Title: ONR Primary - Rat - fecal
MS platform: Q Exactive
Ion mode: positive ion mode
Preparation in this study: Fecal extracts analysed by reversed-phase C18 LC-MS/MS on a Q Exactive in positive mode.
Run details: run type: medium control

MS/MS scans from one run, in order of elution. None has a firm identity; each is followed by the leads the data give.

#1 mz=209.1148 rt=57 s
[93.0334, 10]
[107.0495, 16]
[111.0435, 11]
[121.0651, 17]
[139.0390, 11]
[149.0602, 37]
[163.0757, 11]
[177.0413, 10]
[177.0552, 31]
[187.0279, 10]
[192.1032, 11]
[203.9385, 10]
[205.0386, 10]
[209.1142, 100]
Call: Small ions: 111.0435 C6H7O2+. Formula: undetermined. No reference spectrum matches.

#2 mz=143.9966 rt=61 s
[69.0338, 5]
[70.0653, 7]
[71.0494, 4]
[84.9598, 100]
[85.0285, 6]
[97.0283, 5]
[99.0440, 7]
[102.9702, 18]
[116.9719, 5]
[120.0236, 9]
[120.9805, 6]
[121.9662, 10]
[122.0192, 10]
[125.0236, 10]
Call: Likely inorganic or metal-containing ion. (p = 0.80)

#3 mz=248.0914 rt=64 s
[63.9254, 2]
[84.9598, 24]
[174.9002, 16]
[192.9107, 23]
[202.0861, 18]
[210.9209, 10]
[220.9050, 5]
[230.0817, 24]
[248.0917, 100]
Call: C13H14NO4+; most likely C13H13NO4 as [M+H]+. No structure assigned.

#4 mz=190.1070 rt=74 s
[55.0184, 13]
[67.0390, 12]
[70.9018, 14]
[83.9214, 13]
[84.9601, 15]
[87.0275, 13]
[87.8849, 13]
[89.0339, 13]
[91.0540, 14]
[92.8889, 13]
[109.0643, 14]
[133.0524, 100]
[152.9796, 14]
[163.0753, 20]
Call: The ion is C8H16NO4+.

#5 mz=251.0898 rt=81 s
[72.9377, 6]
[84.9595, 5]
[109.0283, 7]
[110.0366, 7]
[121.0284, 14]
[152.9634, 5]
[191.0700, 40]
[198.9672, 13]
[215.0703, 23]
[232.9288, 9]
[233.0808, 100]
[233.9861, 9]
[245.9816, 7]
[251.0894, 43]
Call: Losses from the precursor: H2O to 233.0808, 2 H2O to 215.0703, C2H4O2 to 191.0700. Small ions: 109.0283 C6H5O2+. Formula: undetermined. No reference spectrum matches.

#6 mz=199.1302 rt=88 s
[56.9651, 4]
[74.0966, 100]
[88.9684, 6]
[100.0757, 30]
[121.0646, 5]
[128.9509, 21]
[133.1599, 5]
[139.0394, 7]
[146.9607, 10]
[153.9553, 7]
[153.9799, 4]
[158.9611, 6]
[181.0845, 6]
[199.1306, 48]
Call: Small ions: 74.0966 C4H12N+. Formula: undetermined. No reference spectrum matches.

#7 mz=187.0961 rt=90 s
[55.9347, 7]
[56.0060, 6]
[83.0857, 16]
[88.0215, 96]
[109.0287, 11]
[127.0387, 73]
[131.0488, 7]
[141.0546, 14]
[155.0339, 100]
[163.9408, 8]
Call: Tentative composition C9H15O4+. May be an in-source fragment. Some main peaks are unassigned, so the spectrum may be mixed.

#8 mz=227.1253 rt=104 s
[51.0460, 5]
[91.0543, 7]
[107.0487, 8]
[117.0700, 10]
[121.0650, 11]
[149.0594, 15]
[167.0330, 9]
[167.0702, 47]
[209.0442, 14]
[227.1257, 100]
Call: Formula: undetermined. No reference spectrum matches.

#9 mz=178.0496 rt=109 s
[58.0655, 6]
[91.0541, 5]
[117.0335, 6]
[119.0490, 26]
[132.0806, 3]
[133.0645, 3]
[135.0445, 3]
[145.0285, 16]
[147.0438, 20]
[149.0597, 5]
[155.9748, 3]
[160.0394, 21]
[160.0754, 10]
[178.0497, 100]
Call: The ion is C9H8NO3+. This scan alone may not settle the call.

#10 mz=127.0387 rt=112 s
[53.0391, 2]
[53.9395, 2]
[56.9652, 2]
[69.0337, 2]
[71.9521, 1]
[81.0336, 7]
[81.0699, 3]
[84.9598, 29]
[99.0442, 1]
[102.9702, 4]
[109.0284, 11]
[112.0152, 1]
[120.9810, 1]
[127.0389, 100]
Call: The ion is C6H7O3+. May be an in-source fragment.

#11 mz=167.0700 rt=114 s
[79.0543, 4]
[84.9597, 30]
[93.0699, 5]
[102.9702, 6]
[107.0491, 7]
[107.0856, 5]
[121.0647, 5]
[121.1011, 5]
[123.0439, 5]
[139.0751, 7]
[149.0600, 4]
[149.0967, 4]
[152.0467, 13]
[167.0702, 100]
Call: The ion is C9H11O3+. (p = 1.00).
Ranked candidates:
Vanylglycol, COc1cc(C(O)CO)ccc1O as [M+H-H2O]+ (26%)
2-methoxy-3,5-dimethylcyclohexa-2,5-diene-1,4-dione, COC1=C(C)C(=O)C(C)=CC1=O as [M+H]+ (9%)
not listed (65%)
Peak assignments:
79.0543 C6H7+ (loss of C3H4O3)
93.0699 C7H9+ (loss of C2H2O3)
107.0491 C7H7O+ (loss of C2H4O2)
121.0647 C8H9O+ (loss of CH2O2)
123.0439 C7H7O2+ (loss of C2H4O)
139.0751 C8H11O2+ (loss of CO)
149.0600 C9H9O2+ (loss of H2O)
152.0467 C8H8O3+•
167.0702 C9H11O3+ (precursor)

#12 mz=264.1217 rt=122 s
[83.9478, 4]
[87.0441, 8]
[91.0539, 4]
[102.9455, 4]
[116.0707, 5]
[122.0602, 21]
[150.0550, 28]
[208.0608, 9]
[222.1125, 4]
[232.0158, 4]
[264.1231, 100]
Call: C14H18NO4+; most likely C14H17NO4 as [M+H]+. No structure assigned. (p = 0.71).
Peak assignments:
87.0441 C4H7O2+
91.0539 C7H7+
116.0707 C5H10NO2+
122.0602 C7H8NO+
150.0550 C8H8NO2+
208.0608 C10H10NO4+ (loss of C4H8)
222.1125 C12H16NO3+ (loss of C2H2O)
264.1231 C14H18NO4+ (precursor)

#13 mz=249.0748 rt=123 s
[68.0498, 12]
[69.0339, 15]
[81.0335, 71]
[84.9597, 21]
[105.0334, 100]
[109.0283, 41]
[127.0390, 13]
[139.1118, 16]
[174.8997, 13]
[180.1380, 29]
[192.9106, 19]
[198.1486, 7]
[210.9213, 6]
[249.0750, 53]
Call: Small ions: 127.0390 C6H7O3+, 109.0283 C6H5O2+, 81.0335 C5H5O+, 69.0339 C4H5O+, 68.0498 C4H6N+. Formula: undetermined. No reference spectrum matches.

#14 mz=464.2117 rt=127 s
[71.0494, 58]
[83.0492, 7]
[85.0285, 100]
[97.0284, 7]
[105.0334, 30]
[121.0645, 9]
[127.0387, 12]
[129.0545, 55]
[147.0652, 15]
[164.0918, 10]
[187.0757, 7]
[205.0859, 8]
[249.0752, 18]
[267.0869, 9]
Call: [M+NH4]+ of C20H30O11; a weak lead is CC1OC(OCC2OC(OCCc3ccc(O)cc3)C(O)C(O)C2O)C(O)C(O)C1O or something close to it. (p = 0.51).
Ranked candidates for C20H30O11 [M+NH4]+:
crosatoside B, CC1OC(OC2C(OCCc3ccc(O)cc3)OC(CO)C(O)C2O)C(O)C(O)C1O (8%)
CC1OC(OCC2OC(Oc3ccc(CCO)cc3)C(O)C(O)C2O)C(O)C(O)C1O (7%)
CC1OC(OCC2OC(OCCc3ccc(O)cc3)C(O)C(O)C2O)C(O)C(O)C1O (5%)
not listed (80%)
Peak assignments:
71.0494 C4H7O+
83.0492 C5H7O+
85.0285 C4H5O2+
97.0284 C5H5O2+
105.0334 C7H5O+
121.0645 C8H9O+
127.0387 C6H7O3+
129.0545 C6H9O3+
147.0652 C6H11O4+
164.0918 C6H14NO4+
187.0757 C12H11O2+
205.0859 C12H13O3+
249.0752 C13H13O5+

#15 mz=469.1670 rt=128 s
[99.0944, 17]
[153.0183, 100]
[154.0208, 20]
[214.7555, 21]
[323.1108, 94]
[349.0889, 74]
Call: Tentative composition C20H30NaO11+. (p = 0.65).
Peak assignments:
153.0183 C7H5O4+
323.1108 C14H20NaO7+
349.0889 C15H18NaO8+

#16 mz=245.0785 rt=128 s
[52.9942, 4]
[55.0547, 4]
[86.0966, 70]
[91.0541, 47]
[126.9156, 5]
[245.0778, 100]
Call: Small ions: 91.0541 C7H7+, 86.0966 C5H12N+, 55.0547 C4H7+. Formula: undetermined. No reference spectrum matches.

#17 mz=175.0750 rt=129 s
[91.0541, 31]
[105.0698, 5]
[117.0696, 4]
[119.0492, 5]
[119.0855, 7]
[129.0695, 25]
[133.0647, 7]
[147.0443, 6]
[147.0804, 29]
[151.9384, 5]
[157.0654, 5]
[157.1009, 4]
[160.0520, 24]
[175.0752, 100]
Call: Losses from the precursor: CO to 147.0804, C2H4 to 147.0443, C2H2O to 133.0647, CH2O2 to 129.0695. Small ions: 129.0695 C10H9+, 119.0855 C9H11+, 117.0696 C9H9+, 105.0698 C8H9+, 91.0541 C7H7+. Formula: undetermined. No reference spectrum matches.

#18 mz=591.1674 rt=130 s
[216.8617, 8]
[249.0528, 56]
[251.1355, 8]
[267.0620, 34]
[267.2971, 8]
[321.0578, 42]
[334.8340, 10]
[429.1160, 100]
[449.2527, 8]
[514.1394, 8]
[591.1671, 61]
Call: [M+Na]+ of C26H32O14; a weak lead is O=C(OCc1ccccc1)c1c(OC2OC(CO)C(O)C(O)C2O)cccc1OC1OC(CO)C(O)C(O)C1O or something close to it. (p = 0.51).
Ranked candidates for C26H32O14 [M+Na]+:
O=C(OCc1ccccc1)c1c(OC2OC(CO)C(O)C(O)C2O)cccc1OC1OC(CO)C(O)C(O)C1O (23%)
O=C(OCc1ccccc1)c1cccc(OC2OC(CO)C(O)C(O)C2O)c1OC1OC(CO)C(O)C(O)C1O (11%)
not listed (66%)
Peak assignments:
249.0528 C14H10NaO3+
267.0620 C14H12NaO4+
321.0578 C13H14NaO8+
429.1160 C20H22NaO9+
591.1671 C26H32NaO14+ (precursor)

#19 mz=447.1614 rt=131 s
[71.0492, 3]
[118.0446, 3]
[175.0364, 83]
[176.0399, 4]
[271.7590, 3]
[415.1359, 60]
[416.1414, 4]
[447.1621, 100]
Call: Tentative composition C21H28NaO9+. (p = 0.70).
Peak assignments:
175.0364 C8H8NaO3+
415.1359 C20H24NaO8+ (loss of CH4O)
447.1621 C21H28NaO9+ (precursor)

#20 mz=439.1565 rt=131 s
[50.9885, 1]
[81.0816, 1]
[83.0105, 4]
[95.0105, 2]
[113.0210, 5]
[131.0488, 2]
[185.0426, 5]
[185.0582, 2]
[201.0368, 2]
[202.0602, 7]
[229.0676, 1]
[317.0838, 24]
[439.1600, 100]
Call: Candidate ion formulas, none certain: C19H28NaO10+, score 0.79. Top candidate: [M+Na]+ of C19H28O10. Assuming C19H28NaO10+: fragment formulas: 317.0838 C11H18NaO9+, 229.0676 C8H14NaO6+, 201.0368 C6H10NaO6+, 185.0582 C10H10NaO2+, 185.0426 C6H10NaO5+, 131.0488 C9H7O+, 113.0210 C3H6NaO3+, 95.0105 C3H4NaO2+, 83.0105 C2H4NaO2+. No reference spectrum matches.

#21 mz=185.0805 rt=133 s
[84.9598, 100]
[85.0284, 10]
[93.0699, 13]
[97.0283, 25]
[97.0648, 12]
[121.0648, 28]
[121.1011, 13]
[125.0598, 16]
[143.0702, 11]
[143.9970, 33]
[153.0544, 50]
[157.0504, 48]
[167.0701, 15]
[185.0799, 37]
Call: C9H13O4+; most likely C9H12O4 as [M+H]+. No structure assigned. (p = 0.79).
Peak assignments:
85.0284 C4H5O2+
93.0699 C7H9+ (loss of C2H4O4)
97.0283 C5H5O2+ (loss of C4H8O2)
97.0648 C6H9O+ (loss of C3H4O3)
121.0648 C8H9O+ (loss of CH2O2 + H2O)
125.0598 C7H9O2+ (loss of C2H4O2)
143.0702 C7H11O3+ (loss of C2H2O)
153.0544 C8H9O3+ (loss of CH4O)
157.0504 C7H9O4+ (loss of C2H4)
167.0701 C9H11O3+ (loss of H2O)
185.0799 C9H13O4+ (precursor)

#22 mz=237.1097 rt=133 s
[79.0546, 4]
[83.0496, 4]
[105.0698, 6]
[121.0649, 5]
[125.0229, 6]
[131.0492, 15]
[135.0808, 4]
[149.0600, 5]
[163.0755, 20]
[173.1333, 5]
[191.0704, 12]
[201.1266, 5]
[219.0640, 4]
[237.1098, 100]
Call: Small ions: 83.0496 C5H7O+, 79.0546 C6H7+. Formula: undetermined. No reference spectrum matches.

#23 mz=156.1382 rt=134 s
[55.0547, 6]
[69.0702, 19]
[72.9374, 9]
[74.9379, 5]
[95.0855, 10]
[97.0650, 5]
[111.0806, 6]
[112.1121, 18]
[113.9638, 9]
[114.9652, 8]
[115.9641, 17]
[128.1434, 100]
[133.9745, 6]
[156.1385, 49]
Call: C9H18NO+; most likely C9H17NO as [M+H]+. No structure assigned. (p = 0.71).
Peak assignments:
55.0547 C4H7+
69.0702 C5H9+ (loss of C4H9NO)
95.0855 C7H11+ (loss of C2H7NO)
97.0650 C6H9O+ (loss of C3H9N)
111.0806 C7H11O+ (loss of C2H7N)
112.1121 C7H14N+ (loss of C2H4O)
128.1434 C8H18N+ (loss of CO)
156.1385 C9H18NO+ (precursor)

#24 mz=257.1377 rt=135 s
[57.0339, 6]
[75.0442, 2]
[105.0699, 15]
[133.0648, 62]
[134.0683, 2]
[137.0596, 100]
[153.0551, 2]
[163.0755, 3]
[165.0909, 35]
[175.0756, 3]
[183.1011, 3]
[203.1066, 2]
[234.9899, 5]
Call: [M+H]+ of C13H20O5; best candidate, uncertain: 2-[4-(3-Hydroxypropyl)-2-methoxyphenoxy]-1,3-propanediol, COc1cc(CCCO)ccc1OC(CO)CO. (p = 0.64).
Ranked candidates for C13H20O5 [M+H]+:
2-[4-(3-Hydroxypropyl)-2-methoxyphenoxy]-1,3-propanediol, COc1cc(CCCO)ccc1OC(CO)CO (64%)
not listed (36%)
Peak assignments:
57.0339 C3H5O+
105.0699 C8H9+
133.0648 C9H9O+
137.0596 C8H9O2+
165.0909 C10H13O2+ (loss of C3H8O3)

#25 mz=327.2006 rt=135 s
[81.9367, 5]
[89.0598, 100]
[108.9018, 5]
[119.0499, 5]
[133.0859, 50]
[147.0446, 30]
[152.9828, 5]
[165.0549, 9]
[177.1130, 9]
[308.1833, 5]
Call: Likely heptaethylene glycol, OCCOCCOCCOCCOCCOCCOCCO (C14H30O8, [M+H]+). (p = 0.89).
Ranked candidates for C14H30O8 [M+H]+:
heptaethylene glycol, OCCOCCOCCOCCOCCOCCOCCO (89%)
not listed (11%)
Peak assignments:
89.0598 C4H9O2+ (*CCOCCO)
119.0499 C8H7O+
133.0859 C6H13O3+ (*CCOCCOCCO)
147.0446 C9H7O2+
165.0549 C9H9O3+
177.1130 C8H17O4+ (*CCOCCOCCOCCO)

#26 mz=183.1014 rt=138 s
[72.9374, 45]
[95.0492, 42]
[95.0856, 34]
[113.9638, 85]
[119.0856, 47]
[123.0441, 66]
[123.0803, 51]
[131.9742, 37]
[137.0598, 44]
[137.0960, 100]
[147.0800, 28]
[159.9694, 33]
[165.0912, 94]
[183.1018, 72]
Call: C10H15O3+; most likely C10H14O3 as [M+H]+. No structure assigned. (p = 0.73).
Peak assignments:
95.0492 C6H7O+ (loss of C4H8O2)
95.0856 C7H11+ (loss of C3H4O3)
119.0856 C9H11+ (loss of CH2O2 + H2O)
123.0441 C7H7O2+ (loss of C3H8O)
123.0803 C8H11O+ (loss of C2H4O2)
137.0598 C8H9O2+ (loss of C2H6O)
137.0960 C9H13O+ (loss of CH2O2)
147.0800 C10H11O+ (loss of 2 H2O)
165.0912 C10H13O2+ (loss of H2O)
183.1018 C10H15O3+ (precursor)

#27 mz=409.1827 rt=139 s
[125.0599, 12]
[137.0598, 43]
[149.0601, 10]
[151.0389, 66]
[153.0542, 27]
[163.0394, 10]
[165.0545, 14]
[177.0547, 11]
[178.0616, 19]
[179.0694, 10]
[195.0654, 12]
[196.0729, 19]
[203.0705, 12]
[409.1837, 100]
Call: Small ions: 153.0542 C8H9O3+, 137.0598 C8H9O2+, 125.0599 C7H9O2+. Formula: undetermined. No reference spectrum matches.

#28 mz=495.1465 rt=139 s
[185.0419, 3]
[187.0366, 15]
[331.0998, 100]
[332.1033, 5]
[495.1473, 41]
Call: [M+Na]+ of C21H28O12; a weak lead is CC1OC(OCC2OC(OC(=O)C=Cc3ccc(O)cc3)C(O)C(O)C2O)C(O)C(O)C1O or something close to it. (p = 0.51).
Ranked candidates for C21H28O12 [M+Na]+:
CC1OC(OCC2OC(OC(=O)C=Cc3ccc(O)cc3)C(O)C(O)C2O)C(O)C(O)C1O (31%)
not listed (69%)
Peak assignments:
187.0366 C9H8NaO3+
331.0998 C12H20NaO9+
495.1473 C21H28NaO12+ (precursor)

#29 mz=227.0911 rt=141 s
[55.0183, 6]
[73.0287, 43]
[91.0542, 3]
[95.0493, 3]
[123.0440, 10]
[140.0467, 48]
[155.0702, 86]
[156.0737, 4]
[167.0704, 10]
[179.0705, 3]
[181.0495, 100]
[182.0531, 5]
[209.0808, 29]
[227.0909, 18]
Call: Likely COc1cc(C(=O)CCO)cc(OC)c1O (C11H14O5, [M+H]+). (p = 0.73).
Ranked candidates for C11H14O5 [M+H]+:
COc1cc(C(=O)CCO)cc(OC)c1O (73%)
not listed (27%)
Peak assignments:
55.0183 C3H3O+
73.0287 C3H5O2+
123.0440 C7H7O2+
140.0467 C7H8O3+•
155.0702 C8H11O3+ (*c1cc(OC)c(O)c(OC)c1)
167.0704 C9H11O3+ (loss of C2H4O2)
181.0495 C9H9O4+ (loss of C2H6O)
209.0808 C11H13O4+ (loss of H2O)
227.0909 C11H15O5+ (precursor)
